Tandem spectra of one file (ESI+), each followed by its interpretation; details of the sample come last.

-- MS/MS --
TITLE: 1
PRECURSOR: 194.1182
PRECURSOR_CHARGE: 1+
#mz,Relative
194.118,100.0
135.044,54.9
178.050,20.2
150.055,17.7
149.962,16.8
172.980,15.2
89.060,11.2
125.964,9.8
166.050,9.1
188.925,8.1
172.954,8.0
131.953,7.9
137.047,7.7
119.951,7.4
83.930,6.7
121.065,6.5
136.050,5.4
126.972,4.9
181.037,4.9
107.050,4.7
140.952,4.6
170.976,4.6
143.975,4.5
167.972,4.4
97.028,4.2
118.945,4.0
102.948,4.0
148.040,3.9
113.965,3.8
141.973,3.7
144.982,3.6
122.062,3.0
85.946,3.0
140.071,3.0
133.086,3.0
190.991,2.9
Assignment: Ion formula C11H16NO2+; adduct and structure open. Retention 0.5 min.

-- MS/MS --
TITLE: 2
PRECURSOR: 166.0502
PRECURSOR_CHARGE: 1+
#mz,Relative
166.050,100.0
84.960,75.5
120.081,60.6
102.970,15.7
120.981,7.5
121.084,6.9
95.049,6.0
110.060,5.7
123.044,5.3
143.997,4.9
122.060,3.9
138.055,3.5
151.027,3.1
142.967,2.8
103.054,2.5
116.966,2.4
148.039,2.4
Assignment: Ion formula probably C8H8NO3+. This scan alone may not settle the call. Some main peaks are unassigned, so the spectrum may be mixed. Retention 0.6 min.

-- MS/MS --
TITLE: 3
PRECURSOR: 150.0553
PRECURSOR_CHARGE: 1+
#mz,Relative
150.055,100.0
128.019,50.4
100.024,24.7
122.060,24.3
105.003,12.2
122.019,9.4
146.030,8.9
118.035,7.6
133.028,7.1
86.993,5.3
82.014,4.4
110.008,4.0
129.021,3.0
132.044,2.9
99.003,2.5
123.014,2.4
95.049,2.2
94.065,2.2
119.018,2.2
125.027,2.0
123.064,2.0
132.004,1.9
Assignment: Ion formula probably C8H8NO2+. This scan alone may not settle the call. Retention 0.6 min.

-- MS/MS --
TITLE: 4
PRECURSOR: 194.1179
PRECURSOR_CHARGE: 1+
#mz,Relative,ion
194.118,100.0,C11H16NO2+ precursor
135.044,52.0,C8H7O2+ (loss of C3H9N)
178.050,20.3,
150.055,15.9,C8H8NO2+ (loss of C3H8)
166.050,13.1,
89.060,12.4,
153.055,7.5,
172.953,6.2,
136.048,5.0,
136.076,4.9,C8H10NO+ (loss of C3H6O)
107.049,4.6,C7H7O+ (loss of C4H9NO)
113.964,4.5,
133.086,3.8,
170.973,3.8,
149.962,3.7,
139.123,3.5,
141.970,3.5,
122.060,3.3,C7H8NO+ (loss of C4H8O)
137.061,3.0,
172.980,3.0,
181.038,2.8,
109.959,2.8,
125.060,2.7,C7H9O2+ (loss of C4H7N)
190.965,2.6,
95.049,2.6,C6H7O+ (loss of C5H9NO)
131.975,2.5,
130.017,2.4,
140.072,2.3,
93.071,2.1,
139.065,2.0,
123.046,2.0,
146.998,2.0,
98.976,2.0,
137.049,1.9,
131.953,1.9,
128.987,1.9,
Assignment: Ion formula probably C11H16NO2+. Retention 0.6 min.

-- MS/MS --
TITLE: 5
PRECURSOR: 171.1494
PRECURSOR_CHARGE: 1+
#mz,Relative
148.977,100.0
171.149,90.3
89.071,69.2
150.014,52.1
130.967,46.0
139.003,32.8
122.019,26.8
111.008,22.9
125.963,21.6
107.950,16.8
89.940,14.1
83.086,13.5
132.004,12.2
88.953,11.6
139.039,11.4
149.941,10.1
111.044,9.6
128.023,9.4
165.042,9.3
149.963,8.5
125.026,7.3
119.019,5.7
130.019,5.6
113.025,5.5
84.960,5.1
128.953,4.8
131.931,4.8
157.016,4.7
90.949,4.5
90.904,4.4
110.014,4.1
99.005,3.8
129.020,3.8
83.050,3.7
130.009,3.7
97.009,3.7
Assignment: Ion formula probably C9H19N2O+. The call may need more than this one scan. Some main peaks are unassigned, so the spectrum may be mixed. Retention 0.6 min.

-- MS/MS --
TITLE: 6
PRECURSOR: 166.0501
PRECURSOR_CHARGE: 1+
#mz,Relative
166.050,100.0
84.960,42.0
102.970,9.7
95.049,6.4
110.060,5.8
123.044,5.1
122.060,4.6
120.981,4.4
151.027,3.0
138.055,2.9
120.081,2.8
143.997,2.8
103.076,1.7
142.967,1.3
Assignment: Ion formula probably C8H8NO3+. Possibly formed in the source. Retention 0.7 min.

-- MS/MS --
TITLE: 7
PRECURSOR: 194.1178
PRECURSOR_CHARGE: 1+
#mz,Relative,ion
194.118,100.0,C11H16NO2+ precursor
135.044,49.8,C8H7O2+ (loss of C3H9N)
166.050,17.8,
178.050,16.8,
150.055,12.6,C8H8NO2+ (loss of C3H8)
136.076,7.9,C8H10NO+ (loss of C3H6O)
153.055,6.5,
136.048,5.1,
172.953,5.0,
89.060,4.4,
107.049,4.4,C7H7O+ (loss of C4H9NO)
137.061,4.2,
170.973,4.0,
113.964,3.7,
149.962,3.6,
141.970,2.9,
95.049,2.7,C6H7O+ (loss of C5H9NO)
109.959,2.7,
110.060,2.6,C6H8NO+ (loss of C5H8O)
140.073,2.3,
167.055,2.3,
122.062,2.3,
181.039,2.3,
172.980,2.2,
179.073,2.2,
93.071,2.2,C7H9+
138.056,2.1,
125.061,2.0,
123.046,1.8,
137.049,1.7,
131.953,1.6,
119.050,1.6,
Assignment: C11H16NO2+; most likely C11H15NO2 as [M+H]+. No structure assigned. Retention 0.7 min.

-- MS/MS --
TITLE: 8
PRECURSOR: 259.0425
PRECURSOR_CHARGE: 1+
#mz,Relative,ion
259.042,100.0,C8H12NaO8+ precursor
229.032,18.0,C7H10NaO7+ (loss of CH2O)
237.912,3.2,
243.051,2.6,
84.961,2.5,
132.103,1.2,
104.108,1.2,
172.954,1.1,
129.103,1.1,
86.097,1.1,
169.013,1.1,C7H5O5+ (loss of CH7NaO3)
217.960,0.9,
243.138,0.9,
100.025,0.9,
84.045,0.8,
242.142,0.8,
199.025,0.8,C8H7O6+ (loss of H5NaO2)
256.034,0.8,
197.130,0.8,
253.999,0.7,
166.037,0.7,
255.922,0.7,
216.953,0.6,
233.027,0.6,
85.030,0.6,
Assignment: C8H12NaO8+; most likely C8H12O8 as [M+Na]+. No structure assigned. This scan alone may not settle the call. Retention 0.7 min.
Chance of each structure for C8H12O8 [M+Na]+: 6-acetyloxy-glucuronic acid, CC(=O)OC1OC(C(=O)O)C(O)C(O)C1O (24%) | none of these (76%)

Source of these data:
Source: Zea mays
Acquired on: Q-Exactive
Preparation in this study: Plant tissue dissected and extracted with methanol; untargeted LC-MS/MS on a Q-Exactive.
Material: corn plant tissue
Extract: methanol
Treatment: untreated control
Study: Corn-Bacillus Interaction V
